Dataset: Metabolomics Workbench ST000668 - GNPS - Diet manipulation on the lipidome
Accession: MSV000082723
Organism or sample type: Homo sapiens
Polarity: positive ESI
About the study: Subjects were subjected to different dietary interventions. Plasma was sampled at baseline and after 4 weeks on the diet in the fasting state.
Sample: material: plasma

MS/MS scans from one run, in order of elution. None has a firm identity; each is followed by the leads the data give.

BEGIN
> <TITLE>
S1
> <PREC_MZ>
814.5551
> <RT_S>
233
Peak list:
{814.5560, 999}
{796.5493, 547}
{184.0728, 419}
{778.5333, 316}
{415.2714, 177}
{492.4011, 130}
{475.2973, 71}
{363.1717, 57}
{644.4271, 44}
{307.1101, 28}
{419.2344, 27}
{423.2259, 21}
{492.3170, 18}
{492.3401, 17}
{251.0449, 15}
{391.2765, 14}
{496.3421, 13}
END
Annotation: Tentatively the lipid PC O-36:5;O3 (C44H80NO10P, [M+H]+).
Annotated peaks: 184.0728 C5H15NO4P+; 644.4271 C34H63NO8P+; 778.5333 C44H77NO8P+ (loss of 2 H2O); 796.5493 C44H79NO9P+ (loss of H2O); 814.5560 precursor

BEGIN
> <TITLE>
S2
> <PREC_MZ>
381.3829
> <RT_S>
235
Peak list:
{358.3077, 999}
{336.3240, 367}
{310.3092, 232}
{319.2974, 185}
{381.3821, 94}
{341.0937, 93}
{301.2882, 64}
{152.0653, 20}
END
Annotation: Composition C24H49N2O+; not identified further. This scan alone may not settle the call. Some main peaks are unassigned, so the spectrum may be mixed.

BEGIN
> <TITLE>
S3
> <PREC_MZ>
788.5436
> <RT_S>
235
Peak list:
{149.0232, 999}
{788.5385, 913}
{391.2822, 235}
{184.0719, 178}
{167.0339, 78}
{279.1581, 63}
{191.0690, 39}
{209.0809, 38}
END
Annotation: Ion formula probably C42H79NO10P+. This scan alone may not settle the call.
Annotated peaks: 149.0232 C8H5O3+; 167.0339 C8H7O4+; 184.0719 C5H15NO4P+; 279.1581 C16H23O4+; 391.2822 C24H39O4+; 788.5385 precursor

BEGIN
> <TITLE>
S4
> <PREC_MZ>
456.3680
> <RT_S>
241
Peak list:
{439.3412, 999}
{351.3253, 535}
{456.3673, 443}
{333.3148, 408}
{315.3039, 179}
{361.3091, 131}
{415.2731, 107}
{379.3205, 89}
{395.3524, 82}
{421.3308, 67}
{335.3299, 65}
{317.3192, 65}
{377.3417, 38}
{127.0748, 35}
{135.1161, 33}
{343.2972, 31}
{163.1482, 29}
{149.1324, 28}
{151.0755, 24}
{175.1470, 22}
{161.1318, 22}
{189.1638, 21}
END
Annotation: Ion formula probably C26H50NO5+.
Chance of each structure for C26H46O5 [M+NH4]+: 0.17 CCCCCCCCCCCCCCCCCC=C1CC(CO)(COC(C)=O)OC1=O; 0.83 something else
Annotated peaks: 315.3039 C23H39+; 317.3192 C23H41+; 333.3148 C23H41O+; 335.3299 C23H43O+; 351.3253 C23H43O2+; 361.3091 C24H41O2+ (loss of C2H9NO3); 379.3205 C24H43O3+ (loss of C2H7NO2); 395.3524 C25H47O3+ (loss of CH3NO2); 421.3308 C26H45O4+ (loss of H2O + NH3); 439.3412 C26H47O5+ (loss of NH3); 456.3673 precursor

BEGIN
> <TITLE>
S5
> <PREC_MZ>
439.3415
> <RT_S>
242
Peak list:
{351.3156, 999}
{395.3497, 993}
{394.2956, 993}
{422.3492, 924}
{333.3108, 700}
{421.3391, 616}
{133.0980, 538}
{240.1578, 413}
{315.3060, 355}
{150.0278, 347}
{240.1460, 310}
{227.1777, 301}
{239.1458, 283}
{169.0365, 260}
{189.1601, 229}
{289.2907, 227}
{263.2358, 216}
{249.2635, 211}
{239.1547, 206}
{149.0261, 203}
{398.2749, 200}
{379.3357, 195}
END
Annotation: No annotation.

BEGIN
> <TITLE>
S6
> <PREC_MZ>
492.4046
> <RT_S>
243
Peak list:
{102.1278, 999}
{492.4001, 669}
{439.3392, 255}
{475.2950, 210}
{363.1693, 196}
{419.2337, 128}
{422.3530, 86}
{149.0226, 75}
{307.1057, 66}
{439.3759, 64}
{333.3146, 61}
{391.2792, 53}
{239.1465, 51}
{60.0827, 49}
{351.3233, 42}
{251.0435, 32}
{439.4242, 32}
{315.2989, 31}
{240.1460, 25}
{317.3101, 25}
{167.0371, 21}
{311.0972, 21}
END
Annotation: Fragments with one fitting formula: 102.1278 C6H16N+. Formula candidates: C30H54NO4+ (41% of fragment height).

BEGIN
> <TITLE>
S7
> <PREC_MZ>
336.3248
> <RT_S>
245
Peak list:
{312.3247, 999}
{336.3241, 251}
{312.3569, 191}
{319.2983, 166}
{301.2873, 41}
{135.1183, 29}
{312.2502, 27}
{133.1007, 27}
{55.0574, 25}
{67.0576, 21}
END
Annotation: Ion formula probably C22H42NO+.

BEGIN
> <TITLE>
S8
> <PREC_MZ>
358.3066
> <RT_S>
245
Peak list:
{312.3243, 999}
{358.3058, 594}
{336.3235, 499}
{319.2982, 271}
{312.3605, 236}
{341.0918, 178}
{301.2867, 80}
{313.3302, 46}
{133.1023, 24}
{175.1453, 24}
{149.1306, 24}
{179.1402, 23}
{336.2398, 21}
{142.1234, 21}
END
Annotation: Ion formula probably C22H41NNaO+. This ion alone may not settle the call. Some main peaks are unassigned, so the spectrum may be mixed.

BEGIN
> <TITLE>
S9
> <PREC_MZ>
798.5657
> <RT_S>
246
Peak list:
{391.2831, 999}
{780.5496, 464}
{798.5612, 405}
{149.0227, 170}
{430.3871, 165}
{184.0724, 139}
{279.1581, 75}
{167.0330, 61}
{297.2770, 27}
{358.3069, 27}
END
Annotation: Ion formula probably C44H81NO9P+. This scan alone may not settle the call.
Annotated peaks: 149.0227 C8H5O3+; 167.0330 C8H7O4+; 184.0724 C5H15NO4P+; 279.1581 C16H23O4+; 391.2831 C24H39O4+; 430.3871 C25H52NO4+; 780.5496 C44H79NO8P+ (loss of H2O); 798.5612 precursor

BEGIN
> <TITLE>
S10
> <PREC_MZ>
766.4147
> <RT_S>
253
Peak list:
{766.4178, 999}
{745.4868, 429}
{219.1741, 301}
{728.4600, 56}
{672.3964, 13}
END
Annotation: Ion formula probably C44H61KN3O6+. This ion alone may not settle the call.

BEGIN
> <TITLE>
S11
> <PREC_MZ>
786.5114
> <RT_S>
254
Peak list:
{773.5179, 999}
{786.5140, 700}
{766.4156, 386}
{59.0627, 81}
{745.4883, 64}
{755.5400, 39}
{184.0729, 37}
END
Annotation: Ion formula probably C46H68N5O6+. This ion alone may not settle the call. Some main peaks are unassigned, so the spectrum may be mixed.

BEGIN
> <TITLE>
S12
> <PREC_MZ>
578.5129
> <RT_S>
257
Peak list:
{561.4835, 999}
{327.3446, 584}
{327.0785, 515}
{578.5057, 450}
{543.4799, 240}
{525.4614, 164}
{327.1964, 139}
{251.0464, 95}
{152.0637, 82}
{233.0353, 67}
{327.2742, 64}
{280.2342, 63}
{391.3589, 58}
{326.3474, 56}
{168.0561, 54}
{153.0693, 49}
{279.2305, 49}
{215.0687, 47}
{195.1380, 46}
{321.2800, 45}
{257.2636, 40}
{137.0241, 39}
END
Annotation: Ion formula probably C36H68NO4+.

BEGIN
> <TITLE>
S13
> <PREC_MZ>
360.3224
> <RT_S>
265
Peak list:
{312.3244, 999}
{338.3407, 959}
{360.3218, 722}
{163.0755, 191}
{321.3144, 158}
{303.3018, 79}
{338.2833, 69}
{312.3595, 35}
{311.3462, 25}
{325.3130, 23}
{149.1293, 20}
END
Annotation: Probably FA 22:1 amide, C22H43NO, as [M+Na]+. This ion alone may not settle the call.
Annotated peaks: 312.3244 C20H42NO+ (loss of C2HNa); 360.3218 precursor

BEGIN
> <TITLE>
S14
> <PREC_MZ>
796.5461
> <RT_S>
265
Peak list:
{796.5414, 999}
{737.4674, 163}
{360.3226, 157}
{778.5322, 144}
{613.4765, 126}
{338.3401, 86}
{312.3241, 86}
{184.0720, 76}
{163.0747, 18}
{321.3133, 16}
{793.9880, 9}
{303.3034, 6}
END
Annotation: Ion formula probably C44H79NO9P+.
Annotated peaks: 163.0747 C10H11O2+; 184.0720 C5H15NO4P+; 312.3241 C20H42NO+; 321.3133 C22H41O+; 338.3401 C22H44NO+; 778.5322 C44H77NO8P+ (loss of H2O); 796.5414 precursor

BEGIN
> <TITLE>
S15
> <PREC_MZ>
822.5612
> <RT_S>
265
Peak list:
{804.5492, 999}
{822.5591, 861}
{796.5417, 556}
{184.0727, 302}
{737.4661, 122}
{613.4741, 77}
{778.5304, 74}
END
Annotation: Tentatively the lipid PC 38:6;O (C46H80NO9P, [M+H]+).
Annotated peaks: 184.0727 C5H15NO4P+; 613.4741 C39H66O3P+; 737.4661 C40H68NO9P+•; 804.5492 C46H79NO8P+ (loss of H2O); 822.5591 precursor

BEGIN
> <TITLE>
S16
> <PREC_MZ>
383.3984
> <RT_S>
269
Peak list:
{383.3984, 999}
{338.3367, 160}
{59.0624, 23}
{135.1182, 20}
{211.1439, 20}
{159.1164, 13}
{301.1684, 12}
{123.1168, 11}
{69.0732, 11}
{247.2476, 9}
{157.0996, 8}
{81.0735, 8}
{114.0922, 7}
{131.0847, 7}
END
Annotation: Composition C24H51N2O+; not identified further. This scan alone may not settle the call.

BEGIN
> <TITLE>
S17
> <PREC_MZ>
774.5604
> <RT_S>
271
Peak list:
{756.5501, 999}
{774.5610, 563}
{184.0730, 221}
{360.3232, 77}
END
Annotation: Tentatively the lipid PC 34:2;O (C42H80NO9P, [M+H]+). This scan alone may not settle the call.
Annotated peaks: 184.0730 C5H15NO4P+; 756.5501 C42H79NO8P+ (loss of H2O); 774.5610 precursor

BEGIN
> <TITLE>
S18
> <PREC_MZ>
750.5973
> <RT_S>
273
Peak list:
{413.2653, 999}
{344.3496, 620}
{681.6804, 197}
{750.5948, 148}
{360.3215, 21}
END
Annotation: Formula candidates: C41H85NO8P+ (80% of fragment height); C48H80NO5+ (71% of fragment height). Top candidate: [M+H]+ of C41H84NO8P. If C41H85NO8P+: peaks explained: 413.2653 C19H42O7P+, 344.3496 C21H46NO2+.

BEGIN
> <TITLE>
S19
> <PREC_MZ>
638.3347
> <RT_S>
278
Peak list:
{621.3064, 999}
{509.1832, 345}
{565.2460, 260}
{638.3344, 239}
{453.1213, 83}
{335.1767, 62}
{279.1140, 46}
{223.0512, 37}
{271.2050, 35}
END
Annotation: Ion formula probably C33H54NO7P2+.
Chance of each structure for C33H50O7P2 [M+NH4]+: 0.39 CC(C)(C)c1ccc(OP2OCC3(CO2)COP(=O)(Oc2ccc(C(C)(C)C)cc2C(C)(C)C)OC3)c(C(C)(C)C)c1; 0.61 something else
Annotated peaks: 279.1140 C15H20O3P+; 453.1213 C21H27O7P2+; 509.1832 C25H35O7P2+; 565.2460 C29H43O7P2+ (loss of C4H11N); 621.3064 C33H51O7P2+ (loss of NH3); 638.3344 precursor

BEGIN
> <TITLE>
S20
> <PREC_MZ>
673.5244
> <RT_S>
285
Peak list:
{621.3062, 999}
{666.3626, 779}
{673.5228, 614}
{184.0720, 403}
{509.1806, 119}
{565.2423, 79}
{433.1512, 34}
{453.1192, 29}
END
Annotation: Ion formula probably C37H74N2O6P+. Some main peaks are unassigned, so the spectrum may be mixed.

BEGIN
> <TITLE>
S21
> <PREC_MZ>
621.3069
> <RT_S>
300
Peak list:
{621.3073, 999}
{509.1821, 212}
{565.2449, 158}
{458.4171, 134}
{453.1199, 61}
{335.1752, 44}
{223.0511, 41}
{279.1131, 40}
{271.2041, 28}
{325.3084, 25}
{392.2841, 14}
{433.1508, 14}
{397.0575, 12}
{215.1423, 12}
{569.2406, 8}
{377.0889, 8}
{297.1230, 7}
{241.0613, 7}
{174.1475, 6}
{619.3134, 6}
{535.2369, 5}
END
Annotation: Ion formula probably C33H51O7P2+.
Chance of each structure for C33H50O7P2 [M+H]+: 0.10 CC(C)(C)c1ccc(OP2OCC3(CO2)COP(=O)(Oc2ccc(C(C)(C)C)cc2C(C)(C)C)OC3)c(C(C)(C)C)c1; 0.03 CC(C)(C)c1ccc(OP2(=O)CC3(CO2)COP(=O)(Oc2ccc(C(C)(C)C)cc2C(C)(C)C)OC3)c(C(C)(C)C)c1 (in silico); 0.87 something else
Annotated peaks: 215.1423 C15H19O+; 223.0511 C11H12O3P+; 271.2041 C19H27O+; 325.3084 C21H41O2+; 397.0575 C17H19O7P2+; 433.1508 C19H31O7P2+; 453.1199 C21H27O7P2+; 509.1821 C25H35O7P2+; 565.2449 C29H43O7P2+ (loss of C4H8); 621.3073 precursor

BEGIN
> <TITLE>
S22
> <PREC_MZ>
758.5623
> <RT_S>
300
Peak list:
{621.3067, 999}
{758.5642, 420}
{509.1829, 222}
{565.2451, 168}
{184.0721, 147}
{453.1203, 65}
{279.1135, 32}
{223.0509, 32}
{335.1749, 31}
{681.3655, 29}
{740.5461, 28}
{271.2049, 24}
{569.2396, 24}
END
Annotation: Ion formula probably C42H81NO8P+. This scan alone may not settle the call. Some main peaks are unassigned, so the spectrum may be mixed.
